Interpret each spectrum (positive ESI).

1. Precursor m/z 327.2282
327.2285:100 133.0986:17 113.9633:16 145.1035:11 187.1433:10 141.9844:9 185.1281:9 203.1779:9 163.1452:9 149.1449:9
Best ion formula, uncertain: C20H32NaO2+. RT = 9.8 min

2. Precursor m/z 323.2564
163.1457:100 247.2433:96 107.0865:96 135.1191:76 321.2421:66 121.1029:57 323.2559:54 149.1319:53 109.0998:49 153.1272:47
Low-mass fragments fit 149.1319 C11H17+. RT = 10.6 min

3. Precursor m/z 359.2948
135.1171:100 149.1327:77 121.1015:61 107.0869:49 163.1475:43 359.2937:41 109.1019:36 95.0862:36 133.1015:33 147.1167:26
Tentatively Lithocholic acid, CC(CCC(=O)O)C1CCC2C3CCC4CC(O)CCC4(C)C3CCC12C or a related isomer (C24H40O3, [M+H-H2O]+). (p = 0.54). RT = 10.0 min.
Ranked candidates for C24H40O3 [M+H-H2O]+: Lithocholic acid, CC(CCC(=O)O)C1CCC2C3CCC4CC(O)CCC4(C)C3CCC12C 0.48 | CC(CCC(=O)O)C1CCC2C3CCC4CCCC(O)C4(C)C3CCC12C 0.04 | CC(CCC1CCC2C3CCC4CC(O)CCC4(C)C3CCC12C)C(=O)O 0.03 | other 0.45
Annotated peaks: 95.0862 C7H11+ | 109.1019 C8H13+ | 121.1015 C9H13+ | 133.1015 C10H13+ | 135.1171 C10H15+ | 147.1167 C11H15+ | 149.1327 C11H17+ | 163.1475 C12H19+ | 359.2937 precursor

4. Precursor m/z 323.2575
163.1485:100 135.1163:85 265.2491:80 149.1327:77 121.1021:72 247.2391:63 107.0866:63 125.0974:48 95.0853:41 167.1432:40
Ion formula C20H35O3+; adduct and structure open. A better scan would help confirm this. (p = 0.90). RT = 10.3 min.
Annotated peaks: 95.0853 C7H11+ | 121.1021 C9H13+ | 135.1163 C10H15+ | 149.1327 C11H17+ | 163.1485 C12H19+ | 167.1432 C11H19O+

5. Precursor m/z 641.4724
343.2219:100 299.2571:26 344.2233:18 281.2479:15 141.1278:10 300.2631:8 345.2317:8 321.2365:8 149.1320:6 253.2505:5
Low-mass fragments fit 149.1320 C11H17+, 141.1278 C9H17O+. RT = 10.8 min

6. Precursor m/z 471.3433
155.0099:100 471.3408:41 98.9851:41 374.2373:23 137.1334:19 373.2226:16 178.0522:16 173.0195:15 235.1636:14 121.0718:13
Ion formula C30H47O4+; adduct and structure open. A better scan would help confirm this. Much of the strong signal is not assigned to this ion. RT = 10.9 min

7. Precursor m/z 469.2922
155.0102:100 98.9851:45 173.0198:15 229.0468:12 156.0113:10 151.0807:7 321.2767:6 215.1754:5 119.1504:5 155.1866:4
Tentatively the lipid LPG O-16:1 (C22H45O8P, [M+H]+). A better scan would help confirm this. (p = 0.52). RT = 10.1 min.
Annotated peaks: 98.9851 H4O4P+ | 155.0102 C3H8O5P+ | 229.0468 C6H14O7P+

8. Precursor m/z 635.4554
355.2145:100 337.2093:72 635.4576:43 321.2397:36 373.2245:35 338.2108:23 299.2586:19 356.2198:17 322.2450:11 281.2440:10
Unassigned. RT = 10.8 min

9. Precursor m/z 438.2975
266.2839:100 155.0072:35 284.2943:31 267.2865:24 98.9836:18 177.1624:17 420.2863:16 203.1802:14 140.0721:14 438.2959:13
Best ion formula, uncertain: C21H45NO6P+. (p = 0.80). RT = 9.3 min.
Annotated peaks: 98.9836 H4O4P+ | 203.1802 C15H23+ | 266.2839 C18H36N+ | 284.2943 C18H38NO+ | 420.2863 C21H43NO5P+ loss of H2O | 438.2959 precursor

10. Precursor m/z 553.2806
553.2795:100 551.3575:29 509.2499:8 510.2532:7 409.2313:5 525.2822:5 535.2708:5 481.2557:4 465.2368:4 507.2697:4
Precursor loses H2O to 535.2708. RT = 10.3 min

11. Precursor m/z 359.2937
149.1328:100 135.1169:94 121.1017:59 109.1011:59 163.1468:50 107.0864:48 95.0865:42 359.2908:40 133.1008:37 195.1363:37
Tentatively Lithocholic acid, CC(CCC(=O)O)C1CCC2C3CCC4CC(O)CCC4(C)C3CCC12C (C24H40O3, [M+H-H2O]+). (p = 0.58). RT = 9.8 min.
Ranked candidates for C24H40O3 [M+H-H2O]+: Lithocholic acid, CC(CCC(=O)O)C1CCC2C3CCC4CC(O)CCC4(C)C3CCC12C 0.58 | CC(CCC(=O)O)C1CCC2C3CCC4CCCC(O)C4(C)C3CCC12C 0.04 | 7alpha-Hydroxy-5beta-cholan-24-oic Acid, CC(CCC(=O)O)C1CCC2C3C(O)CC4CCCCC4(C)C3CCC12C 0.03 | other 0.35
Annotated peaks: 95.0865 C7H11+ | 107.0864 C8H11+ | 109.1011 C8H13+ | 121.1017 C9H13+ | 133.1008 C10H13+ | 135.1169 C10H15+ | 149.1328 C11H17+ | 359.2908 precursor

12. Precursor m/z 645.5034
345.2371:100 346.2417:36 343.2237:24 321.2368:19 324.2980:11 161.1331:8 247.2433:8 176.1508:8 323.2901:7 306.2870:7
Low-mass fragments fit 161.1331 C12H17+. RT = 10.6 min

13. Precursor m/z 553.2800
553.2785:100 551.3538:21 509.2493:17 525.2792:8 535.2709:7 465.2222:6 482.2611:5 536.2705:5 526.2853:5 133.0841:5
Best ion formula, uncertain: C33H37N4O4+. RT = 10.2 min

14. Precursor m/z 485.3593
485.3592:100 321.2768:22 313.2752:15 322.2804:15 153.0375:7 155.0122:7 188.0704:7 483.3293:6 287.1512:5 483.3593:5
Not annotated. RT = 10.6 min

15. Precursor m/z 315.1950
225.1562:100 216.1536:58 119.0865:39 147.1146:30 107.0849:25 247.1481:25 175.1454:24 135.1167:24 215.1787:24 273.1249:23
Best ion formula, uncertain: C20H27O3+. Much of the strong signal is not assigned to this ion. RT = 9.7 min

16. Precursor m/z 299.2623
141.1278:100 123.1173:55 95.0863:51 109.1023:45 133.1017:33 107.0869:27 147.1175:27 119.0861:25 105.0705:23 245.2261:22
Low-mass fragments fit 95.0863 C7H11+. RT = 10.7 min

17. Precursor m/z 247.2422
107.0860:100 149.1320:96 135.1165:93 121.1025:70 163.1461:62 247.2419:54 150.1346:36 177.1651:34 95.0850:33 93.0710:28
Ion formula C18H31+; adduct and structure open. This ion alone may not settle the call. RT = 10.3 min

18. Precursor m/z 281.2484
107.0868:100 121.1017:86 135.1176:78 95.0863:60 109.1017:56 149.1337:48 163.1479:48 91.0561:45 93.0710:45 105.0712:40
Ion formula C18H33O2+; adduct and structure open. A better scan would help confirm this. RT = 10.7 min

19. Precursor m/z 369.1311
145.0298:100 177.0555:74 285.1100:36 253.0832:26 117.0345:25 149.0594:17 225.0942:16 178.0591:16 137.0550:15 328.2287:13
Likely formula C21H20O6 ([M+H]+, ion C21H21O6+). RT = 8.8 min

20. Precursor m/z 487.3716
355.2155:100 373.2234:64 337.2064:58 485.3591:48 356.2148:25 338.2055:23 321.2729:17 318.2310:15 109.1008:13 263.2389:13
Low-mass fragments fit 109.1008 C8H13+. RT = 10.9 min

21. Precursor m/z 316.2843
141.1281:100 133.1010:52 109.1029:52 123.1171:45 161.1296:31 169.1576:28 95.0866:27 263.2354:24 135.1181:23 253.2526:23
Best ion formula, uncertain: C18H38NO3+. A better scan would help confirm this. RT = 10.8 min

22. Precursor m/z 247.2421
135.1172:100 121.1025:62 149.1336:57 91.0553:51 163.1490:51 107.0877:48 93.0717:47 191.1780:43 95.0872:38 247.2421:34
Ion formula C18H31+; adduct and structure open. This ion alone may not settle the call. RT = 10.3 min

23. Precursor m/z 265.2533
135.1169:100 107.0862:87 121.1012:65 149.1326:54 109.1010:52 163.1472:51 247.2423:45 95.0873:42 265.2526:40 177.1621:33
Best ion formula, uncertain: C18H33O+. (p = 0.80). RT = 10.3 min.
Annotated peaks: 107.0862 C8H11+ | 109.1010 C8H13+ | 121.1012 C9H13+ | 135.1169 C10H15+ | 149.1326 C11H17+ | 163.1472 C12H19+ | 247.2423 C18H31+ loss of H2O | 265.2526 precursor

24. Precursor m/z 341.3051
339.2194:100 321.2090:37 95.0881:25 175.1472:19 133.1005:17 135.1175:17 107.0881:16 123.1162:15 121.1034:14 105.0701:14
Best ion formula, uncertain: C21H41O3+. A better scan would help confirm this. Much of the strong signal is not assigned to this ion. RT = 10.6 min

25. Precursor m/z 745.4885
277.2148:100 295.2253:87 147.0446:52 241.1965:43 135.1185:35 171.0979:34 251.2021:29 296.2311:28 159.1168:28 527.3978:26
Low-mass fragments fit 159.1168 C12H15+. RT = 11.1 min

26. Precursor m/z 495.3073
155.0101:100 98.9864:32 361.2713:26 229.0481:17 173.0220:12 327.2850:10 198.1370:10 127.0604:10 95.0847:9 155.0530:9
Best ion formula, uncertain: C24H48O8P+. A better scan would help confirm this. (p = 0.78). RT = 11.1 min.
Annotated peaks: 95.0847 C7H11+ | 155.0101 C3H8O5P+ | 173.0220 C3H10O6P+ | 229.0481 C6H14O7P+

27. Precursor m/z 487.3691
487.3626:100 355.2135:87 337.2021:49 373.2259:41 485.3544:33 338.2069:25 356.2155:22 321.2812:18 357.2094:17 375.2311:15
Not annotated. RT = 10.9 min

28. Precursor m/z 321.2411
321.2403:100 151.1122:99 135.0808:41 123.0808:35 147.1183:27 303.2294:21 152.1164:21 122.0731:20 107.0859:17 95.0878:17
Tentative formulas, best first: C20H33O3+ 0.89. Under C20H33O3+: assigned ions: 151.1122 C10H15O+, 135.0808 C9H11O+, 123.0808 C8H11O+, 107.0859 C8H11+. RT = 9.5 min

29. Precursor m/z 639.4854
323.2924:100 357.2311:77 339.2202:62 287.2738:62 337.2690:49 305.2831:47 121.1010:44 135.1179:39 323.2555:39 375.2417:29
Low-mass fragments fit 121.1010 C9H13+. RT = 10.6 min

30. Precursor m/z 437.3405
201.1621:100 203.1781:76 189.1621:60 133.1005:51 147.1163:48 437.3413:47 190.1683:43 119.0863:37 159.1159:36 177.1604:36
Ion formula C30H45O2+; adduct and structure open. RT = 9.6 min

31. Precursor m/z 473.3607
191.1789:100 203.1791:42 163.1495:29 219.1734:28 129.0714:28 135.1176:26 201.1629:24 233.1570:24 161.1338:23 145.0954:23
Ion formula C30H49O4+; adduct and structure open. RT = 8.8 min

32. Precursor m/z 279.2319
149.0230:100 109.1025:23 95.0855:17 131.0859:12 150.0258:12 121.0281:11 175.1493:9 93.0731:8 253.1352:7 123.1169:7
Ion formula C18H31O2+; adduct and structure open. A better scan would help confirm this. Much of the strong signal is not assigned to this ion. RT = 11.2 min

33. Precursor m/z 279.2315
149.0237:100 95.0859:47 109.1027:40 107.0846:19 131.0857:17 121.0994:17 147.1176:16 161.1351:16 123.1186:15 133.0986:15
Ion formula C18H31O2+; adduct and structure open. Much of the strong signal is not assigned to this ion. RT = 11.2 min

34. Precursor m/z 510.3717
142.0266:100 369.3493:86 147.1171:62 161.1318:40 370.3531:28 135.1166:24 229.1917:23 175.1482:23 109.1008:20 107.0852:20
Tentatively CC(C)CCCC(C)C1CCC2C3CC=C4CC(OP(=O)(O)OCCN)CCC4(C)C3CCC12C (C29H52NO4P, [M+H]+). (p = 0.55). RT = 11.0 min.
Ranked candidates for C29H52NO4P [M+H]+: CC(C)CCCC(C)C1CCC2C3CC=C4CC(OP(=O)(O)OCCN)CCC4(C)C3CCC12C 0.55 | CC(C)CCCC(C)C1CCC2C3CC=C4CC(NCCOP(=O)(O)O)CCC4(C)C3CCC12C (in silico) 0.04 | other 0.41
Annotated peaks: 107.0852 C8H11+ | 109.1008 C8H13+ | 135.1166 C10H15+ | 142.0266 C2H9NO4P+ | 147.1171 C11H15+ | 161.1318 C12H17+ | 175.1482 C13H19+

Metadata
Source: Homo sapiens
Mass spectrometer: maXis
Study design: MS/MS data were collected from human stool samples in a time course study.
Material: stool
Method: maXis instrument, MS/MS
Title: Human Stool Study from Human Stool
Repository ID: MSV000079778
